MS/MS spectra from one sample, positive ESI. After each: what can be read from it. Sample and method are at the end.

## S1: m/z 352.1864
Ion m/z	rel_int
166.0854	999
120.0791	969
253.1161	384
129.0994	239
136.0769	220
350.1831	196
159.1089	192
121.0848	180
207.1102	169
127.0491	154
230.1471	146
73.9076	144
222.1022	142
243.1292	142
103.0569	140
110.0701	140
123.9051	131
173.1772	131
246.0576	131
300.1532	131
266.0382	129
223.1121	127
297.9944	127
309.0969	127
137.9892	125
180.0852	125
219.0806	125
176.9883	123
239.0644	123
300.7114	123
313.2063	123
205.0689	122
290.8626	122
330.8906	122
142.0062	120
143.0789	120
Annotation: Best ion formula, uncertain: C17H26N3O5+. RT = 3.1 min

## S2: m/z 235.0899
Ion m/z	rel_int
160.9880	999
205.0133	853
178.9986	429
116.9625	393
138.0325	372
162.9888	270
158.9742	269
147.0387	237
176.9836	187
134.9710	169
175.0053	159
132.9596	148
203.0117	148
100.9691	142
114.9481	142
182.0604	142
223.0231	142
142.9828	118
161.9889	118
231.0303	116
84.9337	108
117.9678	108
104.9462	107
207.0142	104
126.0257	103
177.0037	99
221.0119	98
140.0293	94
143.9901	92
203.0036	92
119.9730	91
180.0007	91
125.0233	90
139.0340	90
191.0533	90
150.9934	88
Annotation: Probably not a sample metabolite as such: iron adduct ion, FeC11H19N2+. A better scan would help confirm this. RT = 3.3 min

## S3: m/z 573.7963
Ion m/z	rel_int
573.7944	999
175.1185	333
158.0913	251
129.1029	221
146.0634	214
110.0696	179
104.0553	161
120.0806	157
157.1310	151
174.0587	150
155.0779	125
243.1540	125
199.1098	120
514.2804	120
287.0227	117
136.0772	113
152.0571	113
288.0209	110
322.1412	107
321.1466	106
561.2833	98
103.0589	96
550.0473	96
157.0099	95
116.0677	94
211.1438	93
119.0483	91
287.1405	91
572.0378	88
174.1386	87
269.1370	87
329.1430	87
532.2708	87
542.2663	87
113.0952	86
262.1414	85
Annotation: By mass alone: 129.1029 C6H13N2O+, 120.0806 C8H10N+. RT = 3.4 min

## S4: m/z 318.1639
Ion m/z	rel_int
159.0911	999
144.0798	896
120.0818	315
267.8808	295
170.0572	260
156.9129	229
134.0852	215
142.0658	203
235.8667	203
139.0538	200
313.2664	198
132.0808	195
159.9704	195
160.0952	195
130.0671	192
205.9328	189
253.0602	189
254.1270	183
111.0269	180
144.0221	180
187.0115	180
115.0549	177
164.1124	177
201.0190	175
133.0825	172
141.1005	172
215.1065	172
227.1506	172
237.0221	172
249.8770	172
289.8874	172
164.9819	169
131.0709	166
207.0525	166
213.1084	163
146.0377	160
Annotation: By mass alone: 142.0658 C10H8N+, 132.0808 C9H10N+, 115.0549 C9H7+. RT = 3.9 min

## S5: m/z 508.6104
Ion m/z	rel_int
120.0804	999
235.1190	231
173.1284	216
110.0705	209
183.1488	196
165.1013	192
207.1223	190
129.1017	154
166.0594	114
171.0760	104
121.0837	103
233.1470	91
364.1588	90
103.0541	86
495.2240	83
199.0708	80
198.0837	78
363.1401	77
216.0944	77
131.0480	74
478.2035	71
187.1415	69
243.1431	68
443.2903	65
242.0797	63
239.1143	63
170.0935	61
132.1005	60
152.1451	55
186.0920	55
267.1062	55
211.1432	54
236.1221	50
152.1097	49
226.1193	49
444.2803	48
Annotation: By mass alone: 120.0804 C8H10N+, 103.0541 C8H7+. RT = 4.0 min

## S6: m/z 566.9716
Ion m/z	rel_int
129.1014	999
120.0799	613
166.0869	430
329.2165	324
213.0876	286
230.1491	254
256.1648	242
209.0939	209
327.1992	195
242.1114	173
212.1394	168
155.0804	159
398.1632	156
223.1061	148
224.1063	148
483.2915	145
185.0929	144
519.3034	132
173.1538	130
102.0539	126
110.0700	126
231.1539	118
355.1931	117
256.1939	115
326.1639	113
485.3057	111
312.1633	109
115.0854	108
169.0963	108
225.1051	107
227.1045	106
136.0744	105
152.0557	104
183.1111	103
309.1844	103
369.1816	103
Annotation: By mass alone: 115.0854 C5H11N2O+, 102.0539 C4H8NO2+. RT = 4.1 min

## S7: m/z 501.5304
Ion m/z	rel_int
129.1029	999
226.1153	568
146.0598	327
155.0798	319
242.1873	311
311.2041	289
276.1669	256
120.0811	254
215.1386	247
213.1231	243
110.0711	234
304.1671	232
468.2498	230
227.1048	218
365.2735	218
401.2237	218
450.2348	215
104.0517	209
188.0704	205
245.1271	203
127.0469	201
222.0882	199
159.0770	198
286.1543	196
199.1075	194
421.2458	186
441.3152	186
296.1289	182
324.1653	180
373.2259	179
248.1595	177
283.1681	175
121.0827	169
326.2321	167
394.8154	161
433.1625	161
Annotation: By mass alone: 129.1029 C6H13N2O+, 120.0811 C8H10N+. RT = 4.1 min

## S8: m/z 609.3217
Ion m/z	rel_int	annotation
136.0750	999	C8H10NO+
173.1278	779	C8H17N2O2+
201.1224	497	C9H17N2O3+
278.1138	360	C13H16N3O4+
409.2093	217	C19H29N4O6+
246.1438	166	C10H20N3O4+
110.0704	158	C5H8N3+
137.0778	158
250.1192	144
364.1829	134
346.1753	126	C18H24N3O4+
261.0839	116
233.0912	115	C12H13N2O3+
129.1024	113	C6H13N2O+
212.0893	110
319.1638	102
174.1312	98
229.1186	95
277.1510	93	C10H21N4O5+
279.1001	91
392.1791	91
166.0874	85
120.0807	84	C8H10N+
186.1218	82
183.1472	79
416.1839	78
183.1123	76	C9H15N2O2+
399.2305	74
365.1867	73
298.1497	73
143.1176	72	C7H15N2O+
242.1912	72	C17H24N+
191.0769	71	C5H11N4O4+
347.2020	71	C13H27N6O5+
230.1208	71
130.0504	70	C5H8NO3+
Annotation: Best ion formula, uncertain: C28H45N6O9+. RT = 4.2 min.
Ranked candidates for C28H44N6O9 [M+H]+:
- 0.07 CCC(C)C(N)C(=O)NC(CO)C(=O)NC(Cc1ccc(O)cc1)C(=O)NC(CC(N)=O)C(=O)NC(CC(C)C)C(=O)O
- 0.04 CCC(C)C(NC(=O)C(CC(N)=O)NC(=O)C(Cc1ccc(O)cc1)NC(=O)C(NC(=O)C(N)CO)C(C)CC)C(=O)O (in silico)
- 0.89 not listed

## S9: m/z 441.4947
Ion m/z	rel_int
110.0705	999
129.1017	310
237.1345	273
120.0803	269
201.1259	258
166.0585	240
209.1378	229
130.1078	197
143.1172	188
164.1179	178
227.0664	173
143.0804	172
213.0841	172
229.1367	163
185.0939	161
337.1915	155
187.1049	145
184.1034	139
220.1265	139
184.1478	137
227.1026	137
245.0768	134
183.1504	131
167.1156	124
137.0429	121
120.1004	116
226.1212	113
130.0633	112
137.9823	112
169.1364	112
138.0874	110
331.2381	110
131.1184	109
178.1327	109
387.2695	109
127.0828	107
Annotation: By mass alone: 131.1184 C6H15N2O+, 120.1004 C5H14NO2+, 120.0803 C8H10N+. RT = 4.2 min

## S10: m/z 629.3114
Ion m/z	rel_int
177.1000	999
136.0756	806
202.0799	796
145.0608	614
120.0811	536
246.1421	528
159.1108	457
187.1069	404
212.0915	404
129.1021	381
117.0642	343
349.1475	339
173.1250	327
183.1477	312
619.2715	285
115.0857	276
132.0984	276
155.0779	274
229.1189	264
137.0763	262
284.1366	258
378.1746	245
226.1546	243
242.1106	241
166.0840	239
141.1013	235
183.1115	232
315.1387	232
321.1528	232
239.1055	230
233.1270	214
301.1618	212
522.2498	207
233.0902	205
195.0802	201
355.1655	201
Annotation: By mass alone: 120.0811 C8H10N+, 117.0642 C4H9N2O2+, 115.0857 C5H11N2O+. RT = 4.3 min

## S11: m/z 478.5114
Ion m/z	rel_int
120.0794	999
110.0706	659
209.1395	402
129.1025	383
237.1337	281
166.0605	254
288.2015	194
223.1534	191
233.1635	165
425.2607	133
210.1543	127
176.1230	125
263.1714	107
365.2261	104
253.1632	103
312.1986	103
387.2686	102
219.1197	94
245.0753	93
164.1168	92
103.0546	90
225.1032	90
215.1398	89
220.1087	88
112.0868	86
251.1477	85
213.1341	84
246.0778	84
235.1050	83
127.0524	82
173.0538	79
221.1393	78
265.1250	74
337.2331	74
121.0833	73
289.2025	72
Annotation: By mass alone: 173.0538 C6H9N2O4+, 103.0546 C8H7+. RT = 4.5 min

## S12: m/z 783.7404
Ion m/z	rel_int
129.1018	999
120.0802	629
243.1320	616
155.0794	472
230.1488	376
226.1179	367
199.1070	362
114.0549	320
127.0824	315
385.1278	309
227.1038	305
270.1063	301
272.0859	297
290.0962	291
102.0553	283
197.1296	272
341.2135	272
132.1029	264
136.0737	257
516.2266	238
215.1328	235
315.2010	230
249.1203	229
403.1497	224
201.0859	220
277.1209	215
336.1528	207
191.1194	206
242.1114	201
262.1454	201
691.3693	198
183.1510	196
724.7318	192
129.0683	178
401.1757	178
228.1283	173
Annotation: By mass alone: 120.0802 C8H10N+, 114.0549 C5H8NO2+, 102.0553 C4H8NO2+. RT = 4.7 min

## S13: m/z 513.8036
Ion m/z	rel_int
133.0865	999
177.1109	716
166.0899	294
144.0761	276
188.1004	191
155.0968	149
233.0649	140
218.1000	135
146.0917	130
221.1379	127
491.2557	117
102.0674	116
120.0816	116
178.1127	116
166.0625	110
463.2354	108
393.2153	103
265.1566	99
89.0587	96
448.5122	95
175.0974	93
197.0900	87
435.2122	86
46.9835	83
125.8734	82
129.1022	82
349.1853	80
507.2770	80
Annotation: By mass alone: 120.0816 C8H10N+, 89.0587 C4H9O2+. RT = 4.8 min

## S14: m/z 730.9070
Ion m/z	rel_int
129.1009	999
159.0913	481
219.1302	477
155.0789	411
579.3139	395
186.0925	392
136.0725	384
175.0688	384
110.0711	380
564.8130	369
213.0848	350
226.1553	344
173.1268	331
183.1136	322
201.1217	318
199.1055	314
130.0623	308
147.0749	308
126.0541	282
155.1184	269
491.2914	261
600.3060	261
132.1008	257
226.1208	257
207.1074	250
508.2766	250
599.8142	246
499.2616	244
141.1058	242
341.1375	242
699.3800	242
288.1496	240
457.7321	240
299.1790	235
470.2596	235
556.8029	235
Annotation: By mass alone: 155.1184 C8H15N2O+, 147.0749 C5H11N2O3+. RT = 4.8 min

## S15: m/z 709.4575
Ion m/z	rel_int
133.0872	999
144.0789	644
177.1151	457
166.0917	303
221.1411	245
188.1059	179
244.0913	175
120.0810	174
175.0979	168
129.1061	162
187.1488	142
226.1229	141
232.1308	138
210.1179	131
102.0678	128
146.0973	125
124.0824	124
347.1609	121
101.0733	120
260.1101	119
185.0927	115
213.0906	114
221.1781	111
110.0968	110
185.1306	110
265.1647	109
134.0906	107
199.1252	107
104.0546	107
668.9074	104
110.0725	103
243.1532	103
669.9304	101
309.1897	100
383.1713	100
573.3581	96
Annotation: By mass alone: 146.0973 C10H12N+, 120.0810 C8H10N+, 110.0968 C7H12N+. RT = 5.3 min

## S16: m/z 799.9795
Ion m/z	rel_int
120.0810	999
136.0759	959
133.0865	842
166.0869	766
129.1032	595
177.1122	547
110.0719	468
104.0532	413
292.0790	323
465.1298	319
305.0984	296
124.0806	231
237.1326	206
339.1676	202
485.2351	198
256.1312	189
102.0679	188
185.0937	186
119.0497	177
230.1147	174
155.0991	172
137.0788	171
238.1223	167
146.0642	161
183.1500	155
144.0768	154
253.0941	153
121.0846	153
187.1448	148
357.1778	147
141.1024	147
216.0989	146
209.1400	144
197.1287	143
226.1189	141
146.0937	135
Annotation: By mass alone: 129.1032 C6H13N2O+, 120.0810 C8H10N+. RT = 5.4 min

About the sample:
Organism: Homo sapiens
Instrument: maXis
Method: aqueous extract, maXis
Material: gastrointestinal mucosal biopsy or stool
Study: Human dataset
Keywords: Human, Gastrointestinal tract
